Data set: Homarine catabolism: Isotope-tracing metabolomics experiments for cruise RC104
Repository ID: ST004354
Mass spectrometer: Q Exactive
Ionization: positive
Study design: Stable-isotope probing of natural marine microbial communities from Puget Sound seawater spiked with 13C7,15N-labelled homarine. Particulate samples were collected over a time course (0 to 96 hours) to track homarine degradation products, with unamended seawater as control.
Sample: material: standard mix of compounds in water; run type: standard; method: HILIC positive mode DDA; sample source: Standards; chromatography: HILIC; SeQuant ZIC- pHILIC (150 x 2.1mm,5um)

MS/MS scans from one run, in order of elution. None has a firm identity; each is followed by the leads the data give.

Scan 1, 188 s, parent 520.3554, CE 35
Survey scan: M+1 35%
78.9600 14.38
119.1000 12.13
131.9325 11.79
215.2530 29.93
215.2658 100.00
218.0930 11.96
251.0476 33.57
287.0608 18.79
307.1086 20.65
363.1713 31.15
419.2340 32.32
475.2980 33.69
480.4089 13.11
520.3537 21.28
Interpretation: Ion formula probably C30H51NO4P+. This scan alone may not settle the call. Much of the strong signal is not assigned to this ion.

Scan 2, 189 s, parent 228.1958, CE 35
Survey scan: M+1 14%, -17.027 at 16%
67.0549 27.93 C5H7+
69.0705 21.47 C5H9+
81.0705 43.43 C6H9+
83.0861 27.27 C6H11+
95.0495 21.74 C6H7O+
95.0861 100.00 C7H11+
109.1016 61.67 C8H13+
133.1014 21.24 C10H13+
141.0003 68.99
170.0269 44.14
175.1483 52.00 C13H19+
193.1588 30.71 C13H21O+
219.0077 35.67
228.1955 26.44 C13H26NO2+ (precursor)
Interpretation: C13H26NO2+; most likely C13H25NO2 as [M+H]+. No structure assigned. Confidence 0.72.
Structure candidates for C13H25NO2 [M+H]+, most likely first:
13-aminotridec-8-enoic acid, NCCCCC=CCCCCCCC(=O)O (33%)
something else (67%)

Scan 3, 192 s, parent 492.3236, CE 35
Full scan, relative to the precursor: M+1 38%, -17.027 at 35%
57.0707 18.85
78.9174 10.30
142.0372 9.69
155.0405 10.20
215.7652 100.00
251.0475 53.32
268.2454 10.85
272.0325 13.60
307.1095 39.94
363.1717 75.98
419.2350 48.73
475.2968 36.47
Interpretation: C28H47NO4P+; most likely C28H43O4P as [M+NH4]+. No structure assigned.

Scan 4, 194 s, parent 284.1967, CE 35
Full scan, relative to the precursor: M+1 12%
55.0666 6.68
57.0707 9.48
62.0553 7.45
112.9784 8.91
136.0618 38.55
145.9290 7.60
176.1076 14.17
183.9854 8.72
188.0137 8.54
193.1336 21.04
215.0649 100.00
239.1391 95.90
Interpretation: Ion formula probably C14H26N3O3+. This scan alone may not settle the call.

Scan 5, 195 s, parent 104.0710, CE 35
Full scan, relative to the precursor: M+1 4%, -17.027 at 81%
57.0343 22.78 C3H5O+
58.0660 7.80 C3H8N+
62.9298 7.59
78.9167 4.28
86.0607 100.00 C4H8NO+
98.0500 4.01
104.0710 87.65 C4H10NO2+ (precursor)
Interpretation: [M+H]+ of C4H9NO2, probably 3-aminoisobutanoic acid, CC(CN)C(=O)O. Confidence 0.80.
Structure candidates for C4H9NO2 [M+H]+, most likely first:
3-aminoisobutanoic acid, CC(CN)C(=O)O (80%)
something else (20%)

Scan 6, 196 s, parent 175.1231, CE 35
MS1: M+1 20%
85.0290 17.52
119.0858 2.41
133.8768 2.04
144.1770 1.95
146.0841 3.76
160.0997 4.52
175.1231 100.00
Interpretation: Composition C11H15N2+; not identified further. This scan alone may not settle the call.

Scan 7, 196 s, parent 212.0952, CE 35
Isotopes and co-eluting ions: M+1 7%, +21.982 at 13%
58.0660 0.87 C3H8N+
59.0500 0.76 C3H7O+
72.0815 5.57 C4H10N+
88.0761 0.50 C4H10NO+
90.0919 10.11 C4H12NO+
123.0113 8.54 C3H7O3S+
167.0535 0.76
168.0690 3.11 C5H14NO3S+
212.0952 100.00 C7H18NO4S+ (precursor)
Interpretation: Composition C7H18NO4S+; not identified further. Class: Organic sulfonic acids and derivatives. Confidence 1.00.
Structure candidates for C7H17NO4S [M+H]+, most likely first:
C[N+](C)(CCO)CCCS(=O)(=O)[O-] (30%)
something else (70%)

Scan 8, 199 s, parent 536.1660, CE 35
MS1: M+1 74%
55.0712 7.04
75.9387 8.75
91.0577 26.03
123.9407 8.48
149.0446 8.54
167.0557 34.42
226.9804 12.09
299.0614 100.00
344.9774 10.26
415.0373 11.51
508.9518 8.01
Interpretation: Reads as siloxane background ion. Confidence 0.95.

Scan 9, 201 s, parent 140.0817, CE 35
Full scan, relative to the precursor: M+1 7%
54.0347 0.81
81.0454 69.68 C4H5N2+
122.0716 35.35 C6H8N3+
140.0820 100.00 C6H10N3O+ (precursor)
Interpretation: [M+H]+ of C6H9N3O, probably 4-Amino-5-hydroxymethyl-2-methylpyrimidine, Cc1ncc(CO)c(=N)[nH]1. Class: Diazines. Confidence 0.80.
Structure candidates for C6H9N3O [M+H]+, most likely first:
4-Amino-5-hydroxymethyl-2-methylpyrimidine, Cc1ncc(CO)c(=N)[nH]1 (80%)
something else (20%)

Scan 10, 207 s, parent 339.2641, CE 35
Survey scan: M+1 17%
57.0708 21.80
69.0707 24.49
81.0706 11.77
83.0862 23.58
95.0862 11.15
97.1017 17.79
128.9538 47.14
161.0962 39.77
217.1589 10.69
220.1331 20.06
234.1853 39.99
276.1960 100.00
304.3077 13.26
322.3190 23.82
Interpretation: By mass alone: 161.0962 C11H13O+, 97.1017 C7H13+, 95.0862 C7H11+, 83.0862 C6H11+, 81.0706 C6H9+.

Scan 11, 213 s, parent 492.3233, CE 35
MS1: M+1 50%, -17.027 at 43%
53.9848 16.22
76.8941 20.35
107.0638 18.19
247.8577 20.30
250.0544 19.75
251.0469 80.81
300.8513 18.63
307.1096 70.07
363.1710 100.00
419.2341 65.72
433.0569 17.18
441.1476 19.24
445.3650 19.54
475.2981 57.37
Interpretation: Composition C28H47NO4P+; not identified further. This scan alone may not settle the call.

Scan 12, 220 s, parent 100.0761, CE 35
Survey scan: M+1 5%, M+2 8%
55.0186 0.53 C3H3O+
55.0506 0.50
55.0550 1.26 C4H7+
58.0295 1.85 C2H4NO+
58.0659 1.08 C3H8N+
69.0342 2.31 C4H5O+
72.0452 6.31 C3H6NO+
72.0815 0.97 C4H10N+
82.0658 2.44 C5H8N+
83.0246 1.02
83.0498 1.46 C5H7O+
83.0862 3.27
100.0762 100.00 C5H10NO+ (precursor)
Interpretation: C5H10NO+; most likely C5H9NO as [M+H]+. No structure assigned. Confidence 0.87.
Structure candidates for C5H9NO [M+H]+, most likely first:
Butyl isocyanate, CCCCN=C=O (17%)
4-ethylazetidin-2-one, CCC1CC(=O)N1 (7%)
something else (76%)

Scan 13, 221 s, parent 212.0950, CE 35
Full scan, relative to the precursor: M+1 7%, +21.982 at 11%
58.0660 0.91 C3H8N+
59.0500 0.91 C3H7O+
72.0815 5.31 C4H10N+
90.0919 10.16 C4H12NO+
123.0113 7.76 C3H7O3S+
167.0534 1.15
168.0690 3.87 C5H14NO3S+
212.0952 100.00 C7H18NO4S+ (precursor)
Interpretation: Composition C7H18NO4S+; not identified further. Confidence 1.00.
Structure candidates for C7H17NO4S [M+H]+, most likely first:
C[N+](C)(CCO)CCCS(=O)(=O)[O-] (30%)
something else (70%)

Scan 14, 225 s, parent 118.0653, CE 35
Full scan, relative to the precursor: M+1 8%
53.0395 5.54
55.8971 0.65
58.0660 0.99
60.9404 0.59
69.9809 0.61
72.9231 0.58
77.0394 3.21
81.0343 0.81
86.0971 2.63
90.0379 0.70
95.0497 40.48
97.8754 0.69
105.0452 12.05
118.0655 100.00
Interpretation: Ion formula probably C8H8N+.

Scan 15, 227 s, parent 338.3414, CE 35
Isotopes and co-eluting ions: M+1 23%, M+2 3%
57.0707 18.04 C4H9+
69.0706 32.42 C5H9+
71.0863 17.02 C5H11+
81.0706 17.15 C6H9+
83.0862 31.52 C6H11+
95.0861 15.60 C7H11+
97.1017 23.68 C7H13+
109.1016 12.00 C8H13+
111.1173 13.89 C8H15+
121.1015 9.83 C9H13+
135.1169 10.51 C10H15+
303.3046 14.87
321.3152 23.97
338.3417 100.00 C22H44NO+ (precursor)
Interpretation: C22H44NO+; most likely C22H43NO as [M+H]+. No structure assigned. Confidence 0.94.

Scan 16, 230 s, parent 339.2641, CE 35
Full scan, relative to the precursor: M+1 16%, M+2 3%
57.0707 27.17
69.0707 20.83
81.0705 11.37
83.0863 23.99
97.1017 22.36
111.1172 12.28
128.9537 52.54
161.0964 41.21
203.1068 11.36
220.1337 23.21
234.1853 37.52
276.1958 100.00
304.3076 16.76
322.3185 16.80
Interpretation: By mass alone: 111.1172 C8H15+, 97.1017 C7H13+, 81.0705 C6H9+.

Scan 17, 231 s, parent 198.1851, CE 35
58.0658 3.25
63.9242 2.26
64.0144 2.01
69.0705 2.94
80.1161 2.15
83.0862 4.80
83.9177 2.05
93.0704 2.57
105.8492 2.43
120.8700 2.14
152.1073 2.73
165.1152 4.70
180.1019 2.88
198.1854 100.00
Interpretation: Ion formula probably C12H24NO+. The spectrum may be mixed.

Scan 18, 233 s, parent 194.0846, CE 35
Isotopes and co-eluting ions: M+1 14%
58.0660 3.96 C3H8N+
59.0500 1.36
70.0658 1.39
71.0737 7.35
72.0815 65.28 C4H10N+
123.0113 22.46 C3H7O3S+
135.0442 12.01
140.1313 0.92
141.0217 5.64
147.0805 12.39
148.1124 1.31
149.0601 0.97
164.0378 1.29
194.0848 100.00 C7H16NO3S+ (precursor)
Interpretation: Ion formula probably C7H16NO3S+. Confidence 0.77.

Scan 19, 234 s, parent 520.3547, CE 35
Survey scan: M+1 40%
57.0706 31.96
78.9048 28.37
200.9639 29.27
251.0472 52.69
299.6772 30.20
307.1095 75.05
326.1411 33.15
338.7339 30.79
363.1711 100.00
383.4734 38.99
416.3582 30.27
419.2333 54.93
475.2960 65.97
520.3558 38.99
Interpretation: Ion formula probably C30H51NO4P+. This scan alone may not settle the call.

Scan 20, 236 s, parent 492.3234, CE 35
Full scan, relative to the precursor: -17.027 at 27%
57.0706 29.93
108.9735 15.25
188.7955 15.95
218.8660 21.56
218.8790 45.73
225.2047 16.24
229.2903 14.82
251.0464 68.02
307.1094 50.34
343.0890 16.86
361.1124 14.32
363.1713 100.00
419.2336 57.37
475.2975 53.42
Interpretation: Composition C28H47NO4P+; not identified further. This scan alone may not settle the call.

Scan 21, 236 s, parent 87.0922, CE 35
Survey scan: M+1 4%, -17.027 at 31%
53.0394 3.48
58.0660 2.76
70.0658 100.00 C4H8N+
87.0923 25.00 C4H11N2+ (precursor)
Interpretation: C4H11N2+; most likely C4H10N2 as [M+H]+. No structure assigned. Confidence 0.85.
Structure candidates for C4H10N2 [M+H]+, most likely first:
2-methylprop-1-ene-1,1-diamine, CC(C)=C(N)N (11%)
1-imino-2-methylpropan-2-amine, CC(C)(N)C=N (4%)
but-3-ene-1,1-diamine, C=CCC(N)N (4%)
2-(methylideneamino)propan-2-amine, C=NC(C)(C)N (4%)
pyrrolidin-3-amine, NC1CCNC1 (3%)
something else (74%)

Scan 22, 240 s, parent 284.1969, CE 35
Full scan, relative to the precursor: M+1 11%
50.0291 7.03
57.0707 10.07 C4H9+
59.0912 7.12
88.0762 11.32 C4H10NO+
98.9999 7.58
134.1719 8.12
193.1339 25.02 C11H17N2O+
221.1289 11.68 C12H17N2O2+
239.1391 100.00 C12H19N2O3+
284.1974 10.57 C14H26N3O3+ (precursor)
Interpretation: Ion formula probably C14H26N3O3+. Confidence 0.86.

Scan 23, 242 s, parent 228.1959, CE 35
67.0550 36.33 C5H7+
81.0705 54.10 C6H9+
83.0862 46.12 C6H11+
95.0496 24.63 C6H7O+
95.0860 100.00 C7H11+
97.1016 25.88 C7H13+
109.1015 75.68 C8H13+
133.1012 25.76 C10H13+
141.0005 73.78
170.0272 43.87
175.1481 68.46 C13H19+
193.1587 38.79 C13H21O+
212.1647 26.83 C12H22NO2+
228.1957 23.30 C13H26NO2+ (precursor)
Interpretation: C13H26NO2+; most likely C13H25NO2 as [M+H]+. No structure assigned. Confidence 0.73.
Structure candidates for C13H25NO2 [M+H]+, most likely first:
13-aminotridec-8-enoic acid, NCCCCC=CCCCCCCC(=O)O (33%)
something else (67%)

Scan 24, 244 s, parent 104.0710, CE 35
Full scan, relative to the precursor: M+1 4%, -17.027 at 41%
57.0343 26.51 C3H5O+
58.0659 13.05 C3H8N+
62.9298 8.84
67.9908 4.27
72.8875 5.00
75.0445 4.98 C3H7O2+
86.0606 100.00 C4H8NO+
104.0710 95.36 C4H10NO2+ (precursor)
Interpretation: [M+H]+ of C4H9NO2, probably 3-aminoisobutanoic acid, CC(CN)C(=O)O. Confidence 0.79.
Structure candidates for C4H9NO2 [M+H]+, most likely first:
3-aminoisobutanoic acid, CC(CN)C(=O)O (79%)
something else (21%)

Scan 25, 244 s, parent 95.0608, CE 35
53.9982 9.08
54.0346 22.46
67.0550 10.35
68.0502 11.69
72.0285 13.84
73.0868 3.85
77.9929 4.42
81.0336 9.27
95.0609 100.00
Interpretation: Losses from the precursor: HCN to 68.0502. By mass alone: 68.0502 C4H6N+. The spectrum may be mixed.

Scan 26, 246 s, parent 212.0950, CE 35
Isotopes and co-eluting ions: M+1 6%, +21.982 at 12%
58.0660 0.97 C3H8N+
59.0500 0.99 C3H7O+
72.0815 5.09 C4H10N+
90.0920 10.39 C4H12NO+
123.0113 8.05 C3H7O3S+
141.0218 0.60 C3H9O4S+
167.0536 0.66
168.0691 3.22 C5H14NO3S+
212.0952 100.00 C7H18NO4S+ (precursor)
Interpretation: Composition C7H18NO4S+; not identified further. Confidence 1.00.
Structure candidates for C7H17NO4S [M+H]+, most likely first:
C[N+](C)(CCO)CCCS(=O)(=O)[O-] (30%)
something else (70%)

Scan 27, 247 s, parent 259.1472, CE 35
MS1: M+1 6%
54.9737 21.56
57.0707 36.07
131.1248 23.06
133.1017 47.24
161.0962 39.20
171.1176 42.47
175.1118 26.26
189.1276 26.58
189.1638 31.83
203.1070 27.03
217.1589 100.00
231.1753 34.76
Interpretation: By mass alone: 171.1176 C13H15+, 133.1017 C10H13+.

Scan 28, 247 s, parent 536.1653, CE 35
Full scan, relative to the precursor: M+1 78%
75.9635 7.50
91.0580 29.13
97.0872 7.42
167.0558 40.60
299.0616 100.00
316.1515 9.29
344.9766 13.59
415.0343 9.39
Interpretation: Reads as siloxane background ion. Confidence 0.95.

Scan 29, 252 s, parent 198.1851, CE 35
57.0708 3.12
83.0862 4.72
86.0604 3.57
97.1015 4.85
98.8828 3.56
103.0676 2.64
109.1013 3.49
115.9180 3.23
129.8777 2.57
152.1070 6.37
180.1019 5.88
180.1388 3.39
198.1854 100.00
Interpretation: Composition C12H24NO+; not identified further. This scan alone may not settle the call. The spectrum may be mixed.
